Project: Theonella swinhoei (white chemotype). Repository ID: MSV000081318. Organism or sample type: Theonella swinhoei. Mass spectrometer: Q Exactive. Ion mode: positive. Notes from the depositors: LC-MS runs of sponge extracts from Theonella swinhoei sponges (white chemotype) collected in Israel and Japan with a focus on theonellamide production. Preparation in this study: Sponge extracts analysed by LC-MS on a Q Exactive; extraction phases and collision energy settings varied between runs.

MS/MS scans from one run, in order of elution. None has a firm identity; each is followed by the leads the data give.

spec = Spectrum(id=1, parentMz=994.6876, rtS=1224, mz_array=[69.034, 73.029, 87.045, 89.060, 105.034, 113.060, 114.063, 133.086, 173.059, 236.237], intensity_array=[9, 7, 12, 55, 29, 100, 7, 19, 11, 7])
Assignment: Low-mass fragments fit 113.060 C6H9O2+, 89.060 C4H9O2+, 87.045 C4H7O2+, 73.029 C3H5O2+, 69.034 C4H5O+. Possible markers: 89.060 (polyethylene glycol unit).

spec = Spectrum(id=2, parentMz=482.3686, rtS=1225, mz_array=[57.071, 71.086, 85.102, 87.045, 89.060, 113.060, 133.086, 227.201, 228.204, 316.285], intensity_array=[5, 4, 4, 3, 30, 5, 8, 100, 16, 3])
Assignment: Low-mass fragments fit 113.060 C6H9O2+, 89.060 C4H9O2+. Possible markers: 89.060 (polyethylene glycol unit).

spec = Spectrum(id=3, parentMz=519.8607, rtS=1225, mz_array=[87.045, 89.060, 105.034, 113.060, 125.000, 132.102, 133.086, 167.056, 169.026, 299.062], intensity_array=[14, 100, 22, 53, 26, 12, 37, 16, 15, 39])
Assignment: Low-mass fragments fit 113.060 C6H9O2+, 89.060 C4H9O2+, 87.045 C4H7O2+. Possible markers: 89.060 (polyethylene glycol unit).

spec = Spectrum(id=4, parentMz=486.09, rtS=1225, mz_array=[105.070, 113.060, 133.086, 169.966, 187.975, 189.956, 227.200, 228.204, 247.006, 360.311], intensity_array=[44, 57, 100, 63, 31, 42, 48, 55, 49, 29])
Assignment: Low-mass fragments fit 113.060 C6H9O2+, 105.070 C8H9+.

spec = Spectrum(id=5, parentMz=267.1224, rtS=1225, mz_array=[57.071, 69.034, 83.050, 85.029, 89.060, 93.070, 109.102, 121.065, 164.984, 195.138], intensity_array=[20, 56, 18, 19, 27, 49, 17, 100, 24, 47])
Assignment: Low-mass fragments fit 121.065 C8H9O+, 109.102 C8H13+, 93.070 C7H9+, 89.060 C4H9O2+, 85.029 C4H5O2+, 83.050 C5H7O+, 69.034 C4H5O+, 57.071 C4H9+. Possible markers: 89.060 (polyethylene glycol unit).

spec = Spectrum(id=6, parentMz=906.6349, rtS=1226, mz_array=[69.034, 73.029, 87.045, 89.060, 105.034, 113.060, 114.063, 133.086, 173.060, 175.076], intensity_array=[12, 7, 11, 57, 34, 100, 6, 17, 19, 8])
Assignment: Low-mass fragments fit 113.060 C6H9O2+, 89.060 C4H9O2+, 87.045 C4H7O2+, 73.029 C3H5O2+, 69.034 C4H5O+. Possible markers: 89.060 (polyethylene glycol unit).

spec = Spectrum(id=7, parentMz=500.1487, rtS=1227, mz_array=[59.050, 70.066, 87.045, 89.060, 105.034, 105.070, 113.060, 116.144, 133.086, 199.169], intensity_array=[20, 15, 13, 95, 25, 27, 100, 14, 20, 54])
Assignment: Low-mass fragments fit 116.144 C7H18N+, 113.060 C6H9O2+, 105.070 C8H9+, 89.060 C4H9O2+, 87.045 C4H7O2+, 70.066 C4H8N+, 59.050 C3H7O+. Possible markers: 89.060 (polyethylene glycol unit).

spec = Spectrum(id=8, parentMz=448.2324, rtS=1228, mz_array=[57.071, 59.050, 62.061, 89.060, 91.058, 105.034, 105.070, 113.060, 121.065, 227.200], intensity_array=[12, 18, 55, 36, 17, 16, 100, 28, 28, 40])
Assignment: Low-mass fragments fit 121.065 C8H9O+, 113.060 C6H9O2+, 105.070 C8H9+, 89.060 C4H9O2+, 62.061 C2H8NO+, 59.050 C3H7O+, 57.071 C4H9+. Possible markers: 89.060 (polyethylene glycol unit).

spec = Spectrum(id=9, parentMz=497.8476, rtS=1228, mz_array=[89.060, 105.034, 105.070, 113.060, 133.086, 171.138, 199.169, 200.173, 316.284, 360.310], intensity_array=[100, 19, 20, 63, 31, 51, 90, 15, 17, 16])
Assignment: Low-mass fragments fit 113.060 C6H9O2+, 105.070 C8H9+, 89.060 C4H9O2+. Possible markers: 89.060 (polyethylene glycol unit).

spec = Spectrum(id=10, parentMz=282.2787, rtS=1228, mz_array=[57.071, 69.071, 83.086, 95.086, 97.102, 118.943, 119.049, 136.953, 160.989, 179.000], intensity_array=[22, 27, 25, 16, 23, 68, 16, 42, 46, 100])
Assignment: Low-mass fragments fit 97.102 C7H13+, 95.086 C7H11+, 83.086 C6H11+, 69.071 C5H9+, 57.071 C4H9+.

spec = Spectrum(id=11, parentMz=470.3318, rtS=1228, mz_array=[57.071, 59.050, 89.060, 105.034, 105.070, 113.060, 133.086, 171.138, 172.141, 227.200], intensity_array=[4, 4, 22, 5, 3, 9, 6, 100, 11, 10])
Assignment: Low-mass fragments fit 113.060 C6H9O2+, 89.060 C4H9O2+. Possible markers: 89.060 (polyethylene glycol unit).

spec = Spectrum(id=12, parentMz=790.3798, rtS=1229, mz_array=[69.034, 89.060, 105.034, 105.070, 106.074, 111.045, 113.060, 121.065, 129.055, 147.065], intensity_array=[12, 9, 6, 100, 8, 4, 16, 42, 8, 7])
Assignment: Low-mass fragments fit 121.065 C8H9O+, 113.060 C6H9O2+, 105.070 C8H9+, 89.060 C4H9O2+, 69.034 C4H5O+.

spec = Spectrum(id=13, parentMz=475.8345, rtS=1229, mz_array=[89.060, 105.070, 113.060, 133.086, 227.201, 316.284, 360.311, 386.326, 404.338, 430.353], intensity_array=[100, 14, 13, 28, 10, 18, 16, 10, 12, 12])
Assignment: Low-mass fragments fit 113.060 C6H9O2+, 105.070 C8H9+, 89.060 C4H9O2+. Possible markers: 89.060 (polyethylene glycol unit).

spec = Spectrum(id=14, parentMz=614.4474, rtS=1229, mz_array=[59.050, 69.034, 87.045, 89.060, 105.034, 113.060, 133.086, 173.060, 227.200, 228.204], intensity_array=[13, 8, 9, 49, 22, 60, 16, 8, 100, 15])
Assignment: Low-mass fragments fit 113.060 C6H9O2+, 89.060 C4H9O2+, 87.045 C4H7O2+, 69.034 C4H5O+, 59.050 C3H7O+. Possible markers: 89.060 (polyethylene glycol unit).

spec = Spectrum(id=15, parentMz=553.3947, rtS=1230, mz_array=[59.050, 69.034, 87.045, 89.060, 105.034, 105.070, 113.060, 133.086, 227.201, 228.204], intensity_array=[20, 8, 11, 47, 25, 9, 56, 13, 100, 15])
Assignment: Low-mass fragments fit 113.060 C6H9O2+, 105.070 C8H9+, 89.060 C4H9O2+, 87.045 C4H7O2+, 69.034 C4H5O+, 59.050 C3H7O+. Possible markers: 89.060 (polyethylene glycol unit).

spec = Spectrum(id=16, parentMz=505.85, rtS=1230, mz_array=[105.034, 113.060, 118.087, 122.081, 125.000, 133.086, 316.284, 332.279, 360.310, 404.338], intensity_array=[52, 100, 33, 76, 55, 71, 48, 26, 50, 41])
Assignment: Low-mass fragments fit 122.081 C4H12NO3+, 118.087 C5H12NO2+, 113.060 C6H9O2+.

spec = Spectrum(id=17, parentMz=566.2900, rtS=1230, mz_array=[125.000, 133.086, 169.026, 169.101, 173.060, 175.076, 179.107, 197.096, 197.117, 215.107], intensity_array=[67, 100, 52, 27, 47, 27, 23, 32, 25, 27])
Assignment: Unknown.

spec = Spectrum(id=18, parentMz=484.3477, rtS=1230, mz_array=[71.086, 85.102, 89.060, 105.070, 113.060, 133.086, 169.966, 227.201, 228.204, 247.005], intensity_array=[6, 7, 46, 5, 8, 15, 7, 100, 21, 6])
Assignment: Low-mass fragments fit 113.060 C6H9O2+, 89.060 C4H9O2+, 85.102 C6H13+, 71.086 C5H11+. Possible markers: 89.060 (polyethylene glycol unit).

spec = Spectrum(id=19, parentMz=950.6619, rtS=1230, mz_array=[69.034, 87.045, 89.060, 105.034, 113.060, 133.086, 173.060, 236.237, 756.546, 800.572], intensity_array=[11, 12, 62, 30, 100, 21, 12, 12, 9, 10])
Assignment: Low-mass fragments fit 113.060 C6H9O2+, 89.060 C4H9O2+, 87.045 C4H7O2+, 69.034 C4H5O+. Possible markers: 89.060 (polyethylene glycol unit).

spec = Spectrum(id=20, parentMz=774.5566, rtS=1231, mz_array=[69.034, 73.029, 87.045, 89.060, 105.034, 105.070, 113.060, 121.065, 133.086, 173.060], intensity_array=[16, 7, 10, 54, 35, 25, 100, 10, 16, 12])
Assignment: Low-mass fragments fit 121.065 C8H9O+, 113.060 C6H9O2+, 105.070 C8H9+, 89.060 C4H9O2+, 87.045 C4H7O2+, 73.029 C3H5O2+, 69.034 C4H5O+. Possible markers: 89.060 (polyethylene glycol unit).

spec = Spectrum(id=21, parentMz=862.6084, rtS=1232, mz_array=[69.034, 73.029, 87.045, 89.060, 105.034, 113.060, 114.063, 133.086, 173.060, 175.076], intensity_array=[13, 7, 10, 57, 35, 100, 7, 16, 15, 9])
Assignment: Low-mass fragments fit 113.060 C6H9O2+, 89.060 C4H9O2+, 87.045 C4H7O2+, 73.029 C3H5O2+, 69.034 C4H5O+. Possible markers: 89.060 (polyethylene glycol unit).

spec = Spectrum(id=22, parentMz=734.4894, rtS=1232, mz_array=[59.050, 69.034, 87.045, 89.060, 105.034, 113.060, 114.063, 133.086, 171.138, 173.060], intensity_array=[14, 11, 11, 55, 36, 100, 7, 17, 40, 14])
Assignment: Low-mass fragments fit 113.060 C6H9O2+, 89.060 C4H9O2+, 87.045 C4H7O2+, 69.034 C4H5O+, 59.050 C3H7O+. Possible markers: 89.060 (polyethylene glycol unit).

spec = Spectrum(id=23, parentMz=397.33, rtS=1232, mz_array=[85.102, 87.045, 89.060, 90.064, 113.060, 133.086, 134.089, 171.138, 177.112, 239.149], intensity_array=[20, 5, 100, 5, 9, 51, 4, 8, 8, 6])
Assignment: Low-mass fragments fit 113.060 C6H9O2+, 89.060 C4H9O2+, 85.102 C6H13+. Possible markers: 89.060 (polyethylene glycol unit).

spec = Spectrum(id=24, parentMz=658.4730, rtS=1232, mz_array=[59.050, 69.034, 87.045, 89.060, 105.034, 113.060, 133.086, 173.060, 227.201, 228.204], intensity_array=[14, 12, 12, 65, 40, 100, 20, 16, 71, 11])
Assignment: Low-mass fragments fit 113.060 C6H9O2+, 89.060 C4H9O2+, 87.045 C4H7O2+, 69.034 C4H5O+, 59.050 C3H7O+. Possible markers: 89.060 (polyethylene glycol unit).

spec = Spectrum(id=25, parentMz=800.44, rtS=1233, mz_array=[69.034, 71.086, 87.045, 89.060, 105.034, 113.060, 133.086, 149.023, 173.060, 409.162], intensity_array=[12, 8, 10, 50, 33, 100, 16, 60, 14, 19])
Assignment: Low-mass fragments fit 113.060 C6H9O2+, 89.060 C4H9O2+, 87.045 C4H7O2+, 71.086 C5H11+, 69.034 C4H5O+. Possible markers: 89.060 (polyethylene glycol unit).

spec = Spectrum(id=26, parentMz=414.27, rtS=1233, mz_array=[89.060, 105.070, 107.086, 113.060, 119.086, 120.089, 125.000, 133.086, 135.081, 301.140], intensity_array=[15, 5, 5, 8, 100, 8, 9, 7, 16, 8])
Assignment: Low-mass fragments fit 119.086 C9H11+, 113.060 C6H9O2+, 105.070 C8H9+, 89.060 C4H9O2+.

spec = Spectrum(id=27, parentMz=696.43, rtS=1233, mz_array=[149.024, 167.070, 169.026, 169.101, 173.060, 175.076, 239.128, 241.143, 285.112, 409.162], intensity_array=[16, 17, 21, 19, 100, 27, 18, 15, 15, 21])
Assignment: Unknown.

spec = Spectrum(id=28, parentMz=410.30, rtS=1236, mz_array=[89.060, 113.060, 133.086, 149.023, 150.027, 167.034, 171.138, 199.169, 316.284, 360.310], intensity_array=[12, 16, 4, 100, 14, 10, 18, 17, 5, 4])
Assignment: Low-mass fragments fit 113.060 C6H9O2+, 89.060 C4H9O2+.

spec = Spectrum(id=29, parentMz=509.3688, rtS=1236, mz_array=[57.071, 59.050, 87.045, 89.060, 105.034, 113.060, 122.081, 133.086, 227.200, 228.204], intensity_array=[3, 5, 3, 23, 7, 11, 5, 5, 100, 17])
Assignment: Low-mass fragments fit 113.060 C6H9O2+, 89.060 C4H9O2+, 59.050 C3H7O+. Possible markers: 89.060 (polyethylene glycol unit).

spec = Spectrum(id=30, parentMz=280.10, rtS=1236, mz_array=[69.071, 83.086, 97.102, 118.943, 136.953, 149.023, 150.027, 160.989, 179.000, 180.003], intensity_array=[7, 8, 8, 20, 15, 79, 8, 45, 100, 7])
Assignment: Low-mass fragments fit 97.102 C7H13+, 83.086 C6H11+, 69.071 C5H9+.

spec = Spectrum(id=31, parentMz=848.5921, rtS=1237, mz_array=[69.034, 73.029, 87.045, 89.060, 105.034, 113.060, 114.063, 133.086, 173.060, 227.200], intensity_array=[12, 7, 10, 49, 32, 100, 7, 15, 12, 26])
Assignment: Low-mass fragments fit 113.060 C6H9O2+, 89.060 C4H9O2+, 87.045 C4H7O2+, 73.029 C3H5O2+, 69.034 C4H5O+. Possible markers: 89.060 (polyethylene glycol unit).

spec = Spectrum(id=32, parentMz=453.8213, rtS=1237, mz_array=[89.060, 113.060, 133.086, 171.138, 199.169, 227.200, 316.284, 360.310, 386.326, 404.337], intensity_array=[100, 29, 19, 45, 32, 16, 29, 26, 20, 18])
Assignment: Low-mass fragments fit 113.060 C6H9O2+, 89.060 C4H9O2+. Possible markers: 89.060 (polyethylene glycol unit).

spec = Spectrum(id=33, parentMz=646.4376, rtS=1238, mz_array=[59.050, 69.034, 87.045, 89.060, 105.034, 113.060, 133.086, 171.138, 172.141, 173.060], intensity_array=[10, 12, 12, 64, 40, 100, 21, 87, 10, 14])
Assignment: Low-mass fragments fit 113.060 C6H9O2+, 89.060 C4H9O2+, 87.045 C4H7O2+, 69.034 C4H5O+, 59.050 C3H7O+. Possible markers: 89.060 (polyethylene glycol unit).

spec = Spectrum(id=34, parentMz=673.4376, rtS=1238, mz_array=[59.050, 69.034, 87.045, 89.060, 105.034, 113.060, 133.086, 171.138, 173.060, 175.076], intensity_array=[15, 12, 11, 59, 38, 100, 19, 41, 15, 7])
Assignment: Low-mass fragments fit 113.060 C6H9O2+, 89.060 C4H9O2+, 87.045 C4H7O2+, 69.034 C4H5O+, 59.050 C3H7O+. Possible markers: 89.060 (polyethylene glycol unit).
